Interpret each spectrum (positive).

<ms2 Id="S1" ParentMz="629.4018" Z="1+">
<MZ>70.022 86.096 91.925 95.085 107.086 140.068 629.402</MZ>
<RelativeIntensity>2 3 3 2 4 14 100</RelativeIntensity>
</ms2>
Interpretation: Low-mass fragments fit 107.086 C8H11+, 95.085 C7H11+, 86.096 C5H12N+. Commonly read as 86.096 (leucine or isoleucine immonium), though other structures fit. No confident formula. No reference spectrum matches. Observed at 269 s.

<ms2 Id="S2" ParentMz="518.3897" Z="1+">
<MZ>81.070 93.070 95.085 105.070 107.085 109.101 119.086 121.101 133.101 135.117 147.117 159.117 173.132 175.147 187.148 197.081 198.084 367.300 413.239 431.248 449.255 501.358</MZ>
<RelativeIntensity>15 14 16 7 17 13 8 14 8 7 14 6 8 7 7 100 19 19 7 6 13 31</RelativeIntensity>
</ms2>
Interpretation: Low-mass fragments fit 173.132 C13H17+, 159.117 C12H15+, 147.117 C11H15+, 135.117 C10H15+, 133.101 C10H13+, 121.101 C9H13+, 119.086 C9H11+, 109.101 C8H13+, 107.085 C8H11+, 105.070 C8H9+, 95.085 C7H11+, 93.070 C7H9+, 81.070 C6H9+. No confident formula. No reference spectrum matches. Observed at 270 s.

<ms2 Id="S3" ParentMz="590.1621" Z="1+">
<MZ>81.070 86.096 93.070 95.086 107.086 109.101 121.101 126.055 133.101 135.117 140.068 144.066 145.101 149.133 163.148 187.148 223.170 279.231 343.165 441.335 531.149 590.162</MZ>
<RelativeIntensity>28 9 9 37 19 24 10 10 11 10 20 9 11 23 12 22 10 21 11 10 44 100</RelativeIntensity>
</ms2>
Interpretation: Low-mass fragments fit 163.148 C12H19+, 149.133 C11H17+, 145.101 C11H13+, 144.066 C6H10NO3+, 135.117 C10H15+, 133.101 C10H13+, 121.101 C9H13+, 109.101 C8H13+, 107.086 C8H11+, 95.086 C7H11+, 93.070 C7H9+, 86.096 C5H12N+, 81.070 C6H9+. Commonly read as 86.096 (leucine or isoleucine immonium), though other structures fit. Candidate ion formulas, none certain: C29H29NNaO11+ (score 0.09, explains 90%). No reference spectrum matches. Observed at 271 s.

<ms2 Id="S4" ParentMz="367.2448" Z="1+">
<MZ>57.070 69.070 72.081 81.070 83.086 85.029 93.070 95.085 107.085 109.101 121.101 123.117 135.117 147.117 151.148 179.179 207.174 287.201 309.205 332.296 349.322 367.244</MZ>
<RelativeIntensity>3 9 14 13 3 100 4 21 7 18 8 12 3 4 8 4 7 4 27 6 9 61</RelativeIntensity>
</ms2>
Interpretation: Likely formula C19H36O5 ([M+Na]+, ion C19H36NaO5+). (p = 0.70). Observed at 271 s.
Candidates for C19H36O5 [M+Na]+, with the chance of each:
- 27% bempedoic acid, CC(C)(CCCCCC(O)CCCCCC(C)(C)C(=O)O)C(=O)O
- 73% not listed
Assigned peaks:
- m/z 69.070 C5H9+
- m/z 81.070 C6H9+
- m/z 85.029 C4H5O2+
- m/z 95.085 C7H11+
- m/z 107.085 C8H11+
- m/z 109.101 C8H13+
- m/z 121.101 C9H13+
- m/z 123.117 C9H15+
- m/z 147.117 C11H15+
- m/z 151.148 C11H19+
- m/z 207.174 C14H23O+
- m/z 367.244 C19H36NaO5+ precursor

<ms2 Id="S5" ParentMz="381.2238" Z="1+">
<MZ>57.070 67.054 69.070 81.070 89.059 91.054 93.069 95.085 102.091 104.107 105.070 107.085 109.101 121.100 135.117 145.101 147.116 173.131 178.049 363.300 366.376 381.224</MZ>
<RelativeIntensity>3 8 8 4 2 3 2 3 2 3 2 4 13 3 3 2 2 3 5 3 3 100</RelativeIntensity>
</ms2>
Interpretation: Low-mass fragments fit 145.101 C11H13+, 135.117 C10H15+, 121.100 C9H13+, 109.101 C8H13+, 107.085 C8H11+, 105.070 C8H9+, 104.107 C5H14NO+, 95.085 C7H11+, 93.069 C7H9+, 91.054 C7H7+, 89.059 C4H9O2+, 81.070 C6H9+, 69.070 C5H9+, 67.054 C5H7+, 57.070 C4H9+. Commonly read as 104.107 (choline), 91.054 (benzyl or tropylium), 89.059 (polyethylene glycol unit), though other structures fit. No confident formula. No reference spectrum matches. Observed at 273 s.

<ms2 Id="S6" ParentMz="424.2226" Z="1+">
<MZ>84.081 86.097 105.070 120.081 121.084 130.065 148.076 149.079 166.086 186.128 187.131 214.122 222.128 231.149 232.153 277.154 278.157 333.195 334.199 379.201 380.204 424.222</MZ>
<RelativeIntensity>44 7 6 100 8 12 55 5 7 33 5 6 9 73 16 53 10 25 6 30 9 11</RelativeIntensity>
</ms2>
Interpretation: Likely formula C24H29N3O4 ([M+H]+, ion C24H30N3O4+). (p = 0.78). Observed at 273 s.
Assigned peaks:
- m/z 84.081 C5H10N+
- m/z 86.097 C5H12N+
- m/z 105.070 C8H9+
- m/z 120.081 C8H10N+
- m/z 130.065 C9H8N+
- m/z 148.076 C9H10NO+
- m/z 166.086 C9H12NO2+
- m/z 186.128 C13H16N+
- m/z 214.122 C14H16NO+
- m/z 222.128 C16H16N+
- m/z 231.149 C14H19N2O+
- m/z 277.154 C15H21N2O3+
- m/z 333.195 C22H25N2O+ (C2H5NO3 lost)
- m/z 379.201 C23H27N2O3+ (CH3NO lost)
- m/z 424.222 C24H30N3O4+ precursor

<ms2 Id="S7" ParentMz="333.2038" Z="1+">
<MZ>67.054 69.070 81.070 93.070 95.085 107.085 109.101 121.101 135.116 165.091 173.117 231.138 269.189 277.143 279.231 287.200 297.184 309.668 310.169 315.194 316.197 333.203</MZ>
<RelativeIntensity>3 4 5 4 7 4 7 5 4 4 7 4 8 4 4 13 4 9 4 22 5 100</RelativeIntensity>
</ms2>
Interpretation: Neutral losses: H2O to 315.194, 2 H2O to 297.184, CH2O2 to 287.200, CH2O2 + H2O to 269.189. Low-mass fragments fit 135.116 C10H15+, 121.101 C9H13+, 109.101 C8H13+, 107.085 C8H11+, 95.085 C7H11+, 93.070 C7H9+, 81.070 C6H9+, 69.070 C5H9+, 67.054 C5H7+. No confident formula. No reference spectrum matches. Observed at 273 s.

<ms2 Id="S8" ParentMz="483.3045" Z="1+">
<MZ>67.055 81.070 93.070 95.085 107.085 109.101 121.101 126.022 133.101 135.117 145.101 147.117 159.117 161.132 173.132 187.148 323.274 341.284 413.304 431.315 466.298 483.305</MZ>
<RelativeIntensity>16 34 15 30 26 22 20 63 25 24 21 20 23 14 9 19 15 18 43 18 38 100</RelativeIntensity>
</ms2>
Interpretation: Ion formula probably C28H44NaO5+. This ion alone may not settle the call. (p = 0.84). Observed at 275 s.
Assigned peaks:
- m/z 67.055 C5H7+
- m/z 81.070 C6H9+
- m/z 93.070 C7H9+
- m/z 95.085 C7H11+
- m/z 107.085 C8H11+
- m/z 109.101 C8H13+
- m/z 121.101 C9H13+
- m/z 133.101 C10H13+
- m/z 135.117 C10H15+
- m/z 145.101 C11H13+
- m/z 147.117 C11H15+
- m/z 159.117 C12H15+
- m/z 161.132 C12H17+
- m/z 173.132 C13H17+
- m/z 187.148 C14H19+
- m/z 323.274 C24H35+
- m/z 341.284 C24H37O+
- m/z 483.305 C28H44NaO5+ precursor

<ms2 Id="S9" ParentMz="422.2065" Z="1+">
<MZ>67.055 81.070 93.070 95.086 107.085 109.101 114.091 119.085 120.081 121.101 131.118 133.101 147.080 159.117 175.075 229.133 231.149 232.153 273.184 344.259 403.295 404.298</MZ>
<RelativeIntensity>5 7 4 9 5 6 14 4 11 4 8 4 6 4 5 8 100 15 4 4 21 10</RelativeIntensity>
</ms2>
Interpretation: Likely formula C24H27N3O4 ([M+H]+, ion C24H28N3O4+). (p = 0.73). Observed at 276 s.
Assigned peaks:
- m/z 67.055 C5H7+
- m/z 81.070 C6H9+
- m/z 95.086 C7H11+
- m/z 107.085 C8H11+
- m/z 109.101 C8H13+
- m/z 114.091 C6H12NO+
- m/z 119.085 C9H11+
- m/z 120.081 C8H10N+
- m/z 121.101 C9H13+
- m/z 131.118 C6H15N2O+
- m/z 133.101 C10H13+
- m/z 147.080 C10H11O+
- m/z 175.075 C11H11O2+
- m/z 229.133 C14H17N2O+
- m/z 231.149 C14H19N2O+
- m/z 273.184 C18H25O2+

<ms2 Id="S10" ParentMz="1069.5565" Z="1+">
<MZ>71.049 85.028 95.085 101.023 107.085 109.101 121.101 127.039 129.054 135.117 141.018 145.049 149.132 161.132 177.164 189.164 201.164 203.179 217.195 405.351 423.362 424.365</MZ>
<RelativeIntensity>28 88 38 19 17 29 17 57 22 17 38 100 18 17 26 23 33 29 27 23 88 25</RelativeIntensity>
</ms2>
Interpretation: [M+H]+ of C54H84O21; probably Soyasaponin bg, CC1=C(O)C(=O)CC(OC2CC(C)(C)CC3C4=CCC5C6(C)CCC(OC7OC(C(=O)O)C(O)C(O)C7OC7OC(CO)C(O)C(O)C7OC7OC(C)C(O)C(O)C7O)C(C)(CO)C6CCC5(C)C4(C)CCC23C)O1 or a near isomer. (p = 0.89). Observed at 276 s.
Candidates, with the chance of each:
- 21% Soyasaponin bg, CC1=C(O)C(=O)CC(OC2CC(C)(C)CC3C4=CCC5C6(C)CCC(OC7OC(C(=O)O)C(O)C(O)C7OC7OC(CO)C(O)C(O)C7OC7OC(C)C(O)C(O)C7O)C(C)(CO)C6CCC5(C)C4(C)CCC23C)O1 as [M+H]+
- 3% Primulic acid, CC1OC(OC2C(OC3CCC4(C)C(CCC5(C)C4CC=C4C6CC(C)(C)CCC6(CO)C(O)CC45C)C3(C)C)OC(C(=O)O)C(OC3OC(COC4OC(CO)C(O)C(O)C4O)C(O)C(O)C3O)C2O)C(O)C(O)C1O as [M+H-2H2O]+
- 76% not listed
Assigned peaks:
- m/z 71.049 C4H7O+
- m/z 85.028 C4H5O2+
- m/z 95.085 C7H11+
- m/z 101.023 C4H5O3+
- m/z 107.085 C8H11+
- m/z 109.101 C8H13+
- m/z 121.101 C9H13+
- m/z 127.039 C6H7O3+
- m/z 129.054 C6H9O3+
- m/z 135.117 C10H15+
- m/z 141.018 C6H5O4+
- m/z 145.049 C6H9O4+
- m/z 149.132 C11H17+
- m/z 161.132 C12H17+
- m/z 177.164 C13H21+
- m/z 189.164 C14H21+
- m/z 201.164 C15H21+
- m/z 203.179 C15H23+
- m/z 217.195 C16H25+
- m/z 405.351 C30H45+
- m/z 423.362 C30H47O+

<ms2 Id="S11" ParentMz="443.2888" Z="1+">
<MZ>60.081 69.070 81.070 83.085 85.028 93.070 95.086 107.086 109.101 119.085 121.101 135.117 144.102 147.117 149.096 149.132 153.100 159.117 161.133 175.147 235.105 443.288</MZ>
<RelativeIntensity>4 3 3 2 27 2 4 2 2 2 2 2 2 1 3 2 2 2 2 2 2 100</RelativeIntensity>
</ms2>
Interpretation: Likely formula C24H40N2O4 ([M+Na]+, ion C24H40N2NaO4+). This ion alone may not settle the call. (p = 0.76). Observed at 276 s.
Assigned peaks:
- m/z 60.081 C3H10N+
- m/z 69.070 C5H9+
- m/z 81.070 C6H9+
- m/z 83.085 C6H11+
- m/z 85.028 C4H5O2+
- m/z 93.070 C7H9+
- m/z 95.086 C7H11+
- m/z 107.086 C8H11+
- m/z 109.101 C8H13+
- m/z 119.085 C9H11+
- m/z 121.101 C9H13+
- m/z 135.117 C10H15+
- m/z 144.102 C7H14NO2+
- m/z 147.117 C11H15+
- m/z 149.096 C10H13O+
- m/z 149.132 C11H17+
- m/z 153.100 C6H14N2NaO+
- m/z 159.117 C12H15+
- m/z 161.133 C12H17+
- m/z 175.147 C13H19+
- m/z 235.105 C10H16N2NaO3+
- m/z 443.288 C24H40N2NaO4+ precursor

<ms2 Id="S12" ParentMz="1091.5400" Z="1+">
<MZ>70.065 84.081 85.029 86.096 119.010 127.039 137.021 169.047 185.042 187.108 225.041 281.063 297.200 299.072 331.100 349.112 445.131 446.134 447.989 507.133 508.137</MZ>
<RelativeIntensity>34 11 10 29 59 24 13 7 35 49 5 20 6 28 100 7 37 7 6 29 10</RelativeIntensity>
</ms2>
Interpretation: Low-mass fragments fit 86.096 C5H12N+, 85.029 C4H5O2+, 84.081 C5H10N+, 70.065 C4H8N+. Commonly read as 86.096 (leucine or isoleucine immonium), 70.065 (proline immonium), though other structures fit. No confident formula. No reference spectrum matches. Observed at 276 s.

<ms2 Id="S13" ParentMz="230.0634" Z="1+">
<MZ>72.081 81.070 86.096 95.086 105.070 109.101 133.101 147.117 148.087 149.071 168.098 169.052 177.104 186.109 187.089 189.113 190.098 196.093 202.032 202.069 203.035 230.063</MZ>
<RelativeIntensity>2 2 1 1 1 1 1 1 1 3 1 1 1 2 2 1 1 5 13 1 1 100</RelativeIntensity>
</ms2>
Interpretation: Ion formula C13H12NOS+; adduct and structure open. A better scan would help confirm this. Observed at 277 s.

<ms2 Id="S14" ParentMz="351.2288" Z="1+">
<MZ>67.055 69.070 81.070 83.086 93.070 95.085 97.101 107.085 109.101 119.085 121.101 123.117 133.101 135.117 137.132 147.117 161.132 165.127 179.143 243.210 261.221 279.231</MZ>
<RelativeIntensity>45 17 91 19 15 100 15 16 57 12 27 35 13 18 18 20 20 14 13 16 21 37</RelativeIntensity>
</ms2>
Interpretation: Low-mass fragments fit 161.132 C12H17+, 147.117 C11H15+, 137.132 C10H17+, 135.117 C10H15+, 133.101 C10H13+, 123.117 C9H15+, 121.101 C9H13+, 119.085 C9H11+, 109.101 C8H13+, 107.085 C8H11+, 97.101 C7H13+, 95.085 C7H11+, 93.070 C7H9+, 83.086 C6H11+, 81.070 C6H9+, 69.070 C5H9+, 67.055 C5H7+. Candidate ion formulas, none certain: C19H31N2O4+ (score 0.31, explains 100%). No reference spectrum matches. Observed at 278 s.

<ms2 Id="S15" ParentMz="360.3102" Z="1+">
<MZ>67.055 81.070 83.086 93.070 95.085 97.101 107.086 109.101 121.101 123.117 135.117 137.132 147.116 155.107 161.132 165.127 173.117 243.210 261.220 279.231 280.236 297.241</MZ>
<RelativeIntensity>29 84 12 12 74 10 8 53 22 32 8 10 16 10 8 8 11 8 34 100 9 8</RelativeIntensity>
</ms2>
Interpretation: Likely formula C20H38O4 ([M+NH4]+, ion C20H42NO4+). (p = 0.88). Observed at 278 s.
Assigned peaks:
- m/z 67.055 C5H7+
- m/z 81.070 C6H9+
- m/z 83.086 C6H11+
- m/z 93.070 C7H9+
- m/z 95.085 C7H11+
- m/z 97.101 C7H13+
- m/z 107.086 C8H11+
- m/z 109.101 C8H13+
- m/z 121.101 C9H13+
- m/z 123.117 C9H15+
- m/z 135.117 C10H15+
- m/z 137.132 C10H17+
- m/z 155.107 C9H15O2+
- m/z 161.132 C12H17+
- m/z 165.127 C11H17O+
- m/z 173.117 C9H17O3+
- m/z 243.210 C18H27+
- m/z 261.220 C18H29O+ (C2H13NO3 lost)
- m/z 279.231 C18H31O2+ (C2H11NO2 lost)
- m/z 297.241 C18H33O3+ (C2H9NO lost)

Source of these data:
Source: Mus musculus
Mass spectrometer: Q Exactive
Study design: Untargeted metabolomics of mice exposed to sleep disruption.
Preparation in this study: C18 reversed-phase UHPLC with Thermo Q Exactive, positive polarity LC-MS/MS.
Strain: C57BL/6N
Method: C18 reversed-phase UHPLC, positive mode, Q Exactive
Treatment: sleep disruption (group not specified)
Title: ONR MouseStudy
Keywords: Sleep disruption
Repository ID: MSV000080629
